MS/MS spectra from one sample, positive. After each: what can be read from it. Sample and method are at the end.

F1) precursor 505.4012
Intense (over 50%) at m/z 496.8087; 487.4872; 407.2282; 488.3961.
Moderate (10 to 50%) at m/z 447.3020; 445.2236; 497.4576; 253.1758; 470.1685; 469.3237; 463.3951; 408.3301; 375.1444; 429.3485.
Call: Ion formula probably C30H53N2O4+. This scan alone may not settle the call. tR 24.2 min.

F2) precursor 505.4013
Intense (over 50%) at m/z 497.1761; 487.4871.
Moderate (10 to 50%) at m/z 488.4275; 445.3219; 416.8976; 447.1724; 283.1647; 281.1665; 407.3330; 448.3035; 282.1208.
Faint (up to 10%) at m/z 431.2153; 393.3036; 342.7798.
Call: Ion formula probably C30H53N2O4+. This scan alone may not settle the call. tR 23.9 min.

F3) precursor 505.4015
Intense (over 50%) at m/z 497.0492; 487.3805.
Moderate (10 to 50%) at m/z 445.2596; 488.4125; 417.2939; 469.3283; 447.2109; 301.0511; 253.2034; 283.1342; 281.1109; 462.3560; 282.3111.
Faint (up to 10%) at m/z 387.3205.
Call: Ion formula probably C30H53N2O4+. This scan alone may not settle the call. tR 24.6 min.

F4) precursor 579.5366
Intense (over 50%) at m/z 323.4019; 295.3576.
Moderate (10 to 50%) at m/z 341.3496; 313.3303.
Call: Ion formula C37H71O4+; adduct and structure open. This scan alone may not settle the call. tR 24.0 min.

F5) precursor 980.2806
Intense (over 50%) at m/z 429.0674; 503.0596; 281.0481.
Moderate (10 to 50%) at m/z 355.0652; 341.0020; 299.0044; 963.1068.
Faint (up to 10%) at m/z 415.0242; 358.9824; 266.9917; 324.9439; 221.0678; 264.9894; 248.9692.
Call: Likely siloxane background ion. This scan alone may not settle the call. tR 24.5 min.

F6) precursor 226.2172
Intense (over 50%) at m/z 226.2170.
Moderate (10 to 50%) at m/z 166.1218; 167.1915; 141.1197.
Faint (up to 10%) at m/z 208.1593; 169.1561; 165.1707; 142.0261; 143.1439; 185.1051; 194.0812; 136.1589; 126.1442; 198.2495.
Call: Ion formula probably C14H28NO+. This scan alone may not settle the call. tR 23.9 min.

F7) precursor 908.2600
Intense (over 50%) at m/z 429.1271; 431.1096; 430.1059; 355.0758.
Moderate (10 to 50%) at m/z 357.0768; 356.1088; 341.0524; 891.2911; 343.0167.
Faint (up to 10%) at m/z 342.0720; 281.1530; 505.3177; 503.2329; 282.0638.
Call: Likely siloxane background ion. This scan alone may not settle the call. tR 24.0 min.

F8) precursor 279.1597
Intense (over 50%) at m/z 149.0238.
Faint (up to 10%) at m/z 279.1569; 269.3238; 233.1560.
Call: Likely formula C16H22O4 ([M+H]+, ion C16H23O4+). Likely class: Benzene and substituted derivatives. tR 24.7 min.
Possible structures for C16H22O4 [M+H]+ (probability): Dibutyl phthalate, CCCCOC(=O)c1ccccc1C(=O)OCCCC 0.30 | Diisobutyl phthalate, CC(C)COC(=O)c1ccccc1C(=O)OCC(C)C 0.04 | Octyl hydrogen phthalate, CCCCCCCCOC(=O)c1ccccc1C(=O)O 0.04 | none of these 0.62
Peak assignments: 149.0238: C8H5O3+ | 279.1569: C16H23O4+ precursor

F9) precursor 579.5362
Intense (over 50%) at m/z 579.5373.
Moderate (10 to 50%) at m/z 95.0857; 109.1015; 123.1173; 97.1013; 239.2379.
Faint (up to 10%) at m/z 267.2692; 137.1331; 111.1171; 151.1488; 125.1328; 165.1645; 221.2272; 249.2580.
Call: Ion formula probably C37H71O4+. tR 24.1 min.
Peak assignments: 95.0857: C7H11+ | 97.1013: C7H13+ | 109.1015: C8H13+ | 111.1171: C8H15+ | 123.1173: C9H15+ | 125.1328: C9H17+ | 137.1331: C10H17+ | 151.1488: C11H19+ | 165.1645: C12H21+ | 221.2272: C16H29+ | 239.2379: C16H31O+ | 249.2580: C18H33+ | 267.2692: C18H35O+ | 579.5373: C37H71O4+ precursor

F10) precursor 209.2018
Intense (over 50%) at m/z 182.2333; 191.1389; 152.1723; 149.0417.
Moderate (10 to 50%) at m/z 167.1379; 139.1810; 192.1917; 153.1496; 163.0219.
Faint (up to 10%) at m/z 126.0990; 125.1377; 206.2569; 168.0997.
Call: Ion formula C13H25N2+; adduct and structure open. This scan alone may not settle the call. tR 24.2 min.

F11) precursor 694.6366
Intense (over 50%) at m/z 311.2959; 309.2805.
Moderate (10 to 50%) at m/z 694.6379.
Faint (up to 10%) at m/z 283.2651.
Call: Ion formula probably C43H84NO5+. tR 23.9 min.
Peak assignments: 309.2805: C20H37O2+ | 311.2959: C20H39O2+ | 694.6379: C43H84NO5+ precursor

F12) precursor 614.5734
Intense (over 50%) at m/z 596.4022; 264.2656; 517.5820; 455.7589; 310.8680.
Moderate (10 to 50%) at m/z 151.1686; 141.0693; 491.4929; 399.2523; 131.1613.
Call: Ion formula probably C37H76NO5+. This scan alone may not settle the call. tR 24.1 min.

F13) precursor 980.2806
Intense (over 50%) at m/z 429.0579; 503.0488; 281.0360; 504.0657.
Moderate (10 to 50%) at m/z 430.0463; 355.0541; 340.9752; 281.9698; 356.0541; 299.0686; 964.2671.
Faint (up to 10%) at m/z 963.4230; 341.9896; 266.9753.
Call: Likely siloxane background ion. This scan alone may not settle the call. tR 24.5 min.

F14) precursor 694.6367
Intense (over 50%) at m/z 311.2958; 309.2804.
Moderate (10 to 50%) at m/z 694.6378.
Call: Ion formula probably C43H84NO5+. tR 24.1 min.
Possible structures for C43H84NO5 [M]+ (probability): CCCCCCCCC=CCCCCCCCC(=O)OCC[N+](C)(CCO)CCOC(=O)CCCCCCCCCCCCCCCCC 0.48 | none of these 0.52
Peak assignments: 309.2804: C20H37O2+ | 311.2958: C20H39O2+ | 694.6378: C43H84NO5+ precursor

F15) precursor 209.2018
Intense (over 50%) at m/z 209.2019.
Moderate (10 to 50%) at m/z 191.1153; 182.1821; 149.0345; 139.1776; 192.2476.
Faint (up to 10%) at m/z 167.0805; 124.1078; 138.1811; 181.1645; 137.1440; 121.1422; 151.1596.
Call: Ion formula C13H25N2+; adduct and structure open. This scan alone may not settle the call. tR 24.6 min.

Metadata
Organism or sample type: Homo sapiens
Acquired on: LTQ Velos ETD
Sample metadata: material: cerebrospinal fluid; method: LC-MS/MS lipidomics, positive mode; clinical group: reference population, no known metabolic disease
Title: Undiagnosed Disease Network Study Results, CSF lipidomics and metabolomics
Tags: metabolomics, lipidomics, rare disease, cerebrospinal fluid, undiagnosed diseases
MassIVE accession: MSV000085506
